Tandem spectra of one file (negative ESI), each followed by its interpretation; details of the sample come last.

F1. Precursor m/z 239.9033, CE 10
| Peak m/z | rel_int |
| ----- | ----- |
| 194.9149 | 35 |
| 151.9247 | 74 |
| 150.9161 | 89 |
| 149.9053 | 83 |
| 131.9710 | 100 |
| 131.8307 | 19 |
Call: Reads as inorganic or metal-containing ion. A better scan would help confirm this. Confidence 0.78. Observed at 5.2 min.

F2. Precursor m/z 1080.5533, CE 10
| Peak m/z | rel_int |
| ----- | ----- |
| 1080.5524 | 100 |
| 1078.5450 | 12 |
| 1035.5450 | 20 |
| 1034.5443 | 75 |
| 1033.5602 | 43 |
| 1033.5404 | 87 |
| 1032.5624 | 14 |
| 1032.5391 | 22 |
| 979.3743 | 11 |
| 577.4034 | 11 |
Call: No formula scored well. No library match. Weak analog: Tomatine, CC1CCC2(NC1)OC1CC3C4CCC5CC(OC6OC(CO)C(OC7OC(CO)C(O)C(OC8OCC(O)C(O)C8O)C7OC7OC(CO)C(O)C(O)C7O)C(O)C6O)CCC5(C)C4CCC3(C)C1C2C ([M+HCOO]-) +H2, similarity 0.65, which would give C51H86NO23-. Observed at 5.0 min.

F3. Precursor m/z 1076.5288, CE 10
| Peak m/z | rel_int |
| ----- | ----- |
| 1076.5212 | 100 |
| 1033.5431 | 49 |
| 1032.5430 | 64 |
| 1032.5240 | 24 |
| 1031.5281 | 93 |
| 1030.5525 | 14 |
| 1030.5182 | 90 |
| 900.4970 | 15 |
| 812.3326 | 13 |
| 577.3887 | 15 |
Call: Mass differences fit CO2 to 1032.5430, C6H8O6 to 900.4970. No formula scored well. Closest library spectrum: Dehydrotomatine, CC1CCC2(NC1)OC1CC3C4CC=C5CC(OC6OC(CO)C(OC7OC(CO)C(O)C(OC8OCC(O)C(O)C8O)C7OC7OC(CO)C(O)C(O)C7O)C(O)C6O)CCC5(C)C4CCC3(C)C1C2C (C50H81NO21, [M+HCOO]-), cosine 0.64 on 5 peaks; too weak to name it. Observed at 4.9 min.

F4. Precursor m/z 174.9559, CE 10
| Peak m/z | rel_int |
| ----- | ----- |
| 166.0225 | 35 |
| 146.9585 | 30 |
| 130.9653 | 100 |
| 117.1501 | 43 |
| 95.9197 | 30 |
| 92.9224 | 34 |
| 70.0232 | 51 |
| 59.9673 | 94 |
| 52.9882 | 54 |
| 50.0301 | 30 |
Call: Tentative composition CH5O6P2-. Some main peaks are unassigned, so the spectrum may be mixed. Observed at 5.2 min.

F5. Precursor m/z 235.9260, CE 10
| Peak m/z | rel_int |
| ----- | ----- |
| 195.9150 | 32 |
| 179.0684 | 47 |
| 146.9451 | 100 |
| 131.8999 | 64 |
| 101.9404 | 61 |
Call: Reads as inorganic or metal-containing ion. A better scan would help confirm this. Confidence 0.78. Observed at 5.2 min.

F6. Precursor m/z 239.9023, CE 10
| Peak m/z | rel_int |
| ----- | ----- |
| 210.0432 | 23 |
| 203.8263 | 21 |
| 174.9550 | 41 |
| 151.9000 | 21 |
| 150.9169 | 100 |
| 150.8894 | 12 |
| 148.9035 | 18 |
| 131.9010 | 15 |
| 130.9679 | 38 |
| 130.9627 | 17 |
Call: Reads as inorganic or metal-containing ion. A better scan would help confirm this. Confidence 0.78. Observed at 5.2 min.

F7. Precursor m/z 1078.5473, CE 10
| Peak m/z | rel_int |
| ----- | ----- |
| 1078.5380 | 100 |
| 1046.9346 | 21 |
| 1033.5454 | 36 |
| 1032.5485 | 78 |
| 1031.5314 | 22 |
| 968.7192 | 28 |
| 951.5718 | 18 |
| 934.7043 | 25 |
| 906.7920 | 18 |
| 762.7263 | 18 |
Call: Mass differences fit CH2O2 to 1032.5485. No formula scored well. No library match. Observed at 5.1 min.

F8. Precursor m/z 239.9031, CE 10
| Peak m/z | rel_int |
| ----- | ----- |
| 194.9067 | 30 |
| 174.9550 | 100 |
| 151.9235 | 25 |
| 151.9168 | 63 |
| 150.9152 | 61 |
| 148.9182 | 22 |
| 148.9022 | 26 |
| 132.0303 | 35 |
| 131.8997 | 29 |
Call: Reads as inorganic or metal-containing ion. Confidence 0.80. Observed at 4.9 min.

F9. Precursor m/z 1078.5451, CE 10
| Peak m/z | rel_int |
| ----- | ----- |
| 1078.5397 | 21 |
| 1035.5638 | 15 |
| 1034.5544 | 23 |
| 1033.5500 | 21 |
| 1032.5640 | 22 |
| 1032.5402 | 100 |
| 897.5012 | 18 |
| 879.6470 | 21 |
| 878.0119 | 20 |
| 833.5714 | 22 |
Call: Mass differences fit CO2 to 1034.5544, CH2O2 to 1032.5402. No formula scored well. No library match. Observed at 5.2 min.

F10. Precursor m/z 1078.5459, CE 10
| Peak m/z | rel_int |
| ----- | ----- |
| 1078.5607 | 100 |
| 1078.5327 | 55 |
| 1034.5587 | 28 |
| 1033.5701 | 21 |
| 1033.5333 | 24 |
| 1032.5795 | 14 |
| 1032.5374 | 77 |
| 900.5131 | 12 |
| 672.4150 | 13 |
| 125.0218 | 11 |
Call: Mass differences fit CO2 to 1034.5587, CH3NO to 1033.5333. No formula scored well. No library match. Observed at 5.0 min.

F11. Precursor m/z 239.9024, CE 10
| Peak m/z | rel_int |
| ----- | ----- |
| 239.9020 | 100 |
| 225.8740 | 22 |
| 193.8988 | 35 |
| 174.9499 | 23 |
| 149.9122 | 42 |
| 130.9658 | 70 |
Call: Reads as inorganic or metal-containing ion. A better scan would help confirm this. Confidence 0.78. Observed at 5.3 min.

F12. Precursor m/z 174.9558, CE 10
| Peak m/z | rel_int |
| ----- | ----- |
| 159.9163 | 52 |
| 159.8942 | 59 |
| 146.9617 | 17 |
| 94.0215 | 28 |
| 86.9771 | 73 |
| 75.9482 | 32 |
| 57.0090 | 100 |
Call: Tentative composition CH5O6P2-. Some main peaks are unassigned, so the spectrum may be mixed. Observed at 4.8 min.

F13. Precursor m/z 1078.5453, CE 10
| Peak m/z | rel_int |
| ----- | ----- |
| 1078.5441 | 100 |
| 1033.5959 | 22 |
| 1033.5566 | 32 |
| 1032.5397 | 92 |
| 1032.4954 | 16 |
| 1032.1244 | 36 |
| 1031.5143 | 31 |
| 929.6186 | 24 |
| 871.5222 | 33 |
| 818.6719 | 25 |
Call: Mass differences fit CH2O2 to 1032.5397. No formula scored well. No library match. Observed at 5.1 min.

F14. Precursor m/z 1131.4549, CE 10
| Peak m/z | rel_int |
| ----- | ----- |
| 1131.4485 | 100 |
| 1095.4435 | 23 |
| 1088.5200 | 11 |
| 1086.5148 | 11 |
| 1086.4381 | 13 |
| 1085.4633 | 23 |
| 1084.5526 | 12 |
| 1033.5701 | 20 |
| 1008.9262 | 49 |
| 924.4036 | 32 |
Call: Mass differences fit 2 H2O to 1095.4435, CH3NO to 1086.4381. No formula scored well. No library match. Observed at 5.0 min.

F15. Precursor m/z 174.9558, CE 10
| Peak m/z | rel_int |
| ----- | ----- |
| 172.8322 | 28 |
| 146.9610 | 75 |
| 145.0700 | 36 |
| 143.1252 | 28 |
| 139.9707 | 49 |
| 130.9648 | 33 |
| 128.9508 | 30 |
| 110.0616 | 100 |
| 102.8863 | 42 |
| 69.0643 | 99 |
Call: Tentative composition CH5O6P2-. Some main peaks are unassigned, so the spectrum may be mixed. Observed at 5.1 min.

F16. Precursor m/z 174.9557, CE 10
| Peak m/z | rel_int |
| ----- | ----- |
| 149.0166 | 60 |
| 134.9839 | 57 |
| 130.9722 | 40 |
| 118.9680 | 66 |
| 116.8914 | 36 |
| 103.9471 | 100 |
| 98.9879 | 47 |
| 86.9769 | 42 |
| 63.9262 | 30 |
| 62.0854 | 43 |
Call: Tentative composition CH5O6P2-. Some main peaks are unassigned, so the spectrum may be mixed. Observed at 5.4 min.

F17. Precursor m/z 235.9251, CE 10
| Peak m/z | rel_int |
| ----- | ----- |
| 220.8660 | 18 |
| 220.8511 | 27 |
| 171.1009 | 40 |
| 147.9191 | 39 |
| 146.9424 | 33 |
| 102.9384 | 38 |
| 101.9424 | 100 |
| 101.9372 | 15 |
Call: Reads as inorganic or metal-containing ion. A better scan would help confirm this. Confidence 0.78. Observed at 5.4 min.

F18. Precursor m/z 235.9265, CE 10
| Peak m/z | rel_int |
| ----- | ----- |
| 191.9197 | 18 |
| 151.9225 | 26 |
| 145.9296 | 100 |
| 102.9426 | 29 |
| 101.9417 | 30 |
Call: Reads as inorganic or metal-containing ion. A better scan would help confirm this. Confidence 0.78. Observed at 4.8 min.

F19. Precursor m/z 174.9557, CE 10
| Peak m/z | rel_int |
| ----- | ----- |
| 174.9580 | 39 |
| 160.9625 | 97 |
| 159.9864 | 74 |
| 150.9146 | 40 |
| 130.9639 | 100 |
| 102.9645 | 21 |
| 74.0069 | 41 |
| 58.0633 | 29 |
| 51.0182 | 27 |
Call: Tentative composition CH5O6P2-. Some main peaks are unassigned, so the spectrum may be mixed. Observed at 5.4 min.

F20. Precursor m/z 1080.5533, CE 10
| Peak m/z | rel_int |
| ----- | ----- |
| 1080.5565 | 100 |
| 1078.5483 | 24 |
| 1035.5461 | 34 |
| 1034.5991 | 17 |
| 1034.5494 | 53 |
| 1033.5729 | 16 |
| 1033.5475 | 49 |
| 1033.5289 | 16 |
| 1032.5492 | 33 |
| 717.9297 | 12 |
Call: Mass differences fit CH2O2 to 1034.5494, CH4S to 1032.5492. No formula scored well. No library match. Observed at 5.0 min.

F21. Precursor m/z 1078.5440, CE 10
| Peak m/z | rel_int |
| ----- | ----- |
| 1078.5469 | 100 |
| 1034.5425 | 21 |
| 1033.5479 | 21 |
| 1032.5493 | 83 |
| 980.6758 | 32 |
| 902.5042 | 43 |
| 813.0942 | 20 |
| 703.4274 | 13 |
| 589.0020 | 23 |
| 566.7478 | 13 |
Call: The ion is C51H84NO23-. A better scan would help confirm this. Observed at 5.1 min.

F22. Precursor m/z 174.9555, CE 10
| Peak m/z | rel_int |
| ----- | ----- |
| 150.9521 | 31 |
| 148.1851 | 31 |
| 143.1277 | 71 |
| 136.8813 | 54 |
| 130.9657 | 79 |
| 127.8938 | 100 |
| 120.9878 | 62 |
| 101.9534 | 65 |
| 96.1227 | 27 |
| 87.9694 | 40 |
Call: Mass differences fit CO2 to 130.9657. No formula scored well. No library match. Observed at 5.5 min.

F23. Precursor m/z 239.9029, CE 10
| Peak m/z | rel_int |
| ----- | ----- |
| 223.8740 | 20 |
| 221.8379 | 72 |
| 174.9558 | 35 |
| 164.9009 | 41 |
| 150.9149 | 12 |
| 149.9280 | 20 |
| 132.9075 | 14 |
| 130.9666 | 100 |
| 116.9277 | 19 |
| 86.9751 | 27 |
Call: Reads as inorganic or metal-containing ion. A better scan would help confirm this. Confidence 0.78. Observed at 5.0 min.

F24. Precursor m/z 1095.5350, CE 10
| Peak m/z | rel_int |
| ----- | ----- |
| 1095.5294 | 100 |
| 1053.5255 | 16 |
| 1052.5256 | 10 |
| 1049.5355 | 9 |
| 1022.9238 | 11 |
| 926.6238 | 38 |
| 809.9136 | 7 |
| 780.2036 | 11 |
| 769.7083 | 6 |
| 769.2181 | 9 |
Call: Mass differences fit C2H2O to 1053.5255, CH2O2 to 1049.5355. No formula scored well. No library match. Observed at 5.0 min.

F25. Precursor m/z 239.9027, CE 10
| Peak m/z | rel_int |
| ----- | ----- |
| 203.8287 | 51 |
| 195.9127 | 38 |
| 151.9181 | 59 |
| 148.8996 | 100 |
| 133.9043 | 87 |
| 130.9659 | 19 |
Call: Reads as inorganic or metal-containing ion. A better scan would help confirm this. Confidence 0.78. Observed at 5.1 min.

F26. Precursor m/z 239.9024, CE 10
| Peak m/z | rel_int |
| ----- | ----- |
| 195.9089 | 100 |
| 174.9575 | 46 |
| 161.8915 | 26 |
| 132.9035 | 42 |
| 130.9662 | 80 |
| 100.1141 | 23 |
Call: Reads as inorganic or metal-containing ion. Confidence 0.80. Observed at 5.1 min.

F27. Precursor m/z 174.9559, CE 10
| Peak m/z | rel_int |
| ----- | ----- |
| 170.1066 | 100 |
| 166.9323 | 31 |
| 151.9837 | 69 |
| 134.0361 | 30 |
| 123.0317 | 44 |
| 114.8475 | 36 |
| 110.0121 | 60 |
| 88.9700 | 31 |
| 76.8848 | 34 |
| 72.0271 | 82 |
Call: Tentative composition CH5O6P2-. Some main peaks are unassigned, so the spectrum may be mixed. Observed at 4.8 min.

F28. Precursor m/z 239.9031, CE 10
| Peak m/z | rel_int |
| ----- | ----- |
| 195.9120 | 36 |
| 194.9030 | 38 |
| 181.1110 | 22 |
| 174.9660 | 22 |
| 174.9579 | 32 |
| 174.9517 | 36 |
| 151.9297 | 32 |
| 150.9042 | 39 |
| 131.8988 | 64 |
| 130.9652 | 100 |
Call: Reads as inorganic or metal-containing ion. A better scan would help confirm this. Confidence 0.78. Observed at 5.2 min.

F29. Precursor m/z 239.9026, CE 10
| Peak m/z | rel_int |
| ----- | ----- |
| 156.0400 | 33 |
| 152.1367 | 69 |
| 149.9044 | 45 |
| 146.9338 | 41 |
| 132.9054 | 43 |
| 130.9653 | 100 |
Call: Reads as inorganic or metal-containing ion. A better scan would help confirm this. Confidence 0.78. Observed at 4.9 min.

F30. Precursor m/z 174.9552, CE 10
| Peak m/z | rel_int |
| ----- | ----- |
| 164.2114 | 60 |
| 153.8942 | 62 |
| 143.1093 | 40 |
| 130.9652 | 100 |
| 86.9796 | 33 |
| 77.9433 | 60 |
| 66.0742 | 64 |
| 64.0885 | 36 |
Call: Tentative composition CH5O6P2-. Some main peaks are unassigned, so the spectrum may be mixed. Observed at 5.4 min.

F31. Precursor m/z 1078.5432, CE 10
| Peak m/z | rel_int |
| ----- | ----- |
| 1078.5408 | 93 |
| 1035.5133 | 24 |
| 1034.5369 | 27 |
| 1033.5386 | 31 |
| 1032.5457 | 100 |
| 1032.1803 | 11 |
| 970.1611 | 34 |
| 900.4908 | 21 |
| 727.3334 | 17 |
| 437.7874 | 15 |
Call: Mass differences fit CH2O2 to 1032.5457. No formula scored well. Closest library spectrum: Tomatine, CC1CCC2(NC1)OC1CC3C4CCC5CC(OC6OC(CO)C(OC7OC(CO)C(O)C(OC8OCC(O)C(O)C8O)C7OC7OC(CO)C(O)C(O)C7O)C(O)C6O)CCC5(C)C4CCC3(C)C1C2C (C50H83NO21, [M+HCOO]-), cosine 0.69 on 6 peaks; too weak to name it. Observed at 5.1 min.

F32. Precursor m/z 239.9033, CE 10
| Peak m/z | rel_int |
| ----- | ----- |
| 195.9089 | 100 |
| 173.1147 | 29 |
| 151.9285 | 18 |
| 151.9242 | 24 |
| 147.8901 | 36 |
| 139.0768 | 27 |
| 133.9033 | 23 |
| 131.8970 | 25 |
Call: Reads as inorganic or metal-containing ion. A better scan would help confirm this. Confidence 0.78. Observed at 5.2 min.

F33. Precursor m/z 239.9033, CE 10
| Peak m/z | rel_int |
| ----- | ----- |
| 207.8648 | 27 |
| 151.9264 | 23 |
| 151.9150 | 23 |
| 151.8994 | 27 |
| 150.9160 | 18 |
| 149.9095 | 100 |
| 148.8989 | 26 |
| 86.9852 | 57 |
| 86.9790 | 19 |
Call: Reads as inorganic or metal-containing ion. A better scan would help confirm this. Confidence 0.78. Observed at 5.1 min.

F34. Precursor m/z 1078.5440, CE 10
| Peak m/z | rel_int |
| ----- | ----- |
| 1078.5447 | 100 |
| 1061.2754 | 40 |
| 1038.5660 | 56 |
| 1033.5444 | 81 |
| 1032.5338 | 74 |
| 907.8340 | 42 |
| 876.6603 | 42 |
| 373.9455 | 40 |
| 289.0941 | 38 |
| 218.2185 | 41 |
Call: The ion is C51H84NO23-. A better scan would help confirm this. Some main peaks are unassigned, so the spectrum may be mixed. Observed at 5.1 min.

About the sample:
Acquired on: Waters SYNAPT G2-S
